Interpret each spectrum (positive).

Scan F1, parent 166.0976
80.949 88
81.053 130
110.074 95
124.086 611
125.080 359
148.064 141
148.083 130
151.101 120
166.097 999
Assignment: Ion C8H12N3O+, likely [M+H]+ of C8H11N3O; structure open. A better scan would help confirm this. (p = 0.83). Retention 8.6 min.
Candidates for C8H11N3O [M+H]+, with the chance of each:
N-(2,5-dimethylpyrimidin-4-yl)acetamide, CC(=O)Nc1nc(C)ncc1C (in silico) 6%
N-(2,6-dimethylpyrimidin-4-yl)acetamide, CC(=O)Nc1cc(C)nc(C)n1 (in silico) 5%
N-(4,6-dimethylpyrimidin-2-yl)acetamide, CC(=O)Nc1nc(C)cc(C)n1 5%
none of these 84%
Annotated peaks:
m/z 124.086 C6H10N3+ (C2H2O lost)
m/z 166.097 precursor

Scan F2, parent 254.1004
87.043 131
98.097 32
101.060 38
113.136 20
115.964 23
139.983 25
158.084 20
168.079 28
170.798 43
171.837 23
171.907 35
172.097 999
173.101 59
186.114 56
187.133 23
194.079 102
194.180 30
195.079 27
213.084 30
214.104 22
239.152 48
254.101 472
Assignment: [M+Na]+ of C10H17NO5; best candidate, uncertain: 2-[acetyl(2-acetyloxyethyl)amino]ethyl acetate, CC(=O)OCCN(CCOC(C)=O)C(C)=O. (p = 0.61). Retention 8.6 min.
Candidates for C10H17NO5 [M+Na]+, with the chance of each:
2-[acetyl(2-acetyloxyethyl)amino]ethyl acetate, CC(=O)OCCN(CCOC(C)=O)C(C)=O 61%
none of these 39%
Annotated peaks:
m/z 87.043 C4H7O2+
m/z 172.097 C8H14NO3+ (C2H3NaO2 lost)
m/z 186.114 C9H16NO3+ (CHNaO2 lost)
m/z 194.079 C8H13NNaO3+ (C2H4O2 lost)
m/z 254.101 precursor

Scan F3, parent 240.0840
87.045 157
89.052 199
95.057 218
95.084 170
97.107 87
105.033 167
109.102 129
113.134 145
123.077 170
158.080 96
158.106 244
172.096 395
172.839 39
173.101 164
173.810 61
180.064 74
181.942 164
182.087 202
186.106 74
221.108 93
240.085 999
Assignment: Small ions: 87.045 C4H7O2+. Retention 8.6 min.

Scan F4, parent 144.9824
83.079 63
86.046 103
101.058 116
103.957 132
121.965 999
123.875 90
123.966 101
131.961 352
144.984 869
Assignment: Likely iron adduct ion: FeC3H7NO2+. A better scan would help confirm this. (p = 0.93). Retention 8.7 min.

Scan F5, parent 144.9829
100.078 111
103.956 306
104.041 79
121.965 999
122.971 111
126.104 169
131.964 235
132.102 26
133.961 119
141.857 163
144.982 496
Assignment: Likely iron adduct ion: FeC3H7NO2+. A better scan would help confirm this. (p = 0.93). Retention 8.6 min.

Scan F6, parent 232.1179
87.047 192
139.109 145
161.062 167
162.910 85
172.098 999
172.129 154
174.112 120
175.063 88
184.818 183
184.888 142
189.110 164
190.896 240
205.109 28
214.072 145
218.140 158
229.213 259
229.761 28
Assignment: Best ion formula, uncertain: C10H18NO5+. Another ion of the same compound would help confirm this. Retention 8.7 min.

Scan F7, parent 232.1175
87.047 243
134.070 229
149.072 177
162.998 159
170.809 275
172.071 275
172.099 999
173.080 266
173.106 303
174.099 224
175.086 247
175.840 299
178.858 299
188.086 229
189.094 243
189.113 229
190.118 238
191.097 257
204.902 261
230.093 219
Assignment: Best ion formula, uncertain: C10H18NO5+. Another ion of the same compound would help confirm this. Much of the strong signal is not assigned to this ion. Retention 8.7 min.

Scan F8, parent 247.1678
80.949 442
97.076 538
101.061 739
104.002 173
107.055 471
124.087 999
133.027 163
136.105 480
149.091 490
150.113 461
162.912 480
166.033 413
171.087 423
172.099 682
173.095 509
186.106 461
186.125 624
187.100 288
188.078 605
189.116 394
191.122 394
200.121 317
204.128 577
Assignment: Best ion formula, uncertain: C12H19N6+. The call may need more than this one scan. Much of the strong signal is not assigned to this ion. Retention 8.7 min.

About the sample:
Organism or sample type: Homo sapiens
MS platform: maXis (Bruker Daltonics maXis series)
Preparation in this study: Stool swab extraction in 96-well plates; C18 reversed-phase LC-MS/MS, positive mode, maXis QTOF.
Material: human stool
Study: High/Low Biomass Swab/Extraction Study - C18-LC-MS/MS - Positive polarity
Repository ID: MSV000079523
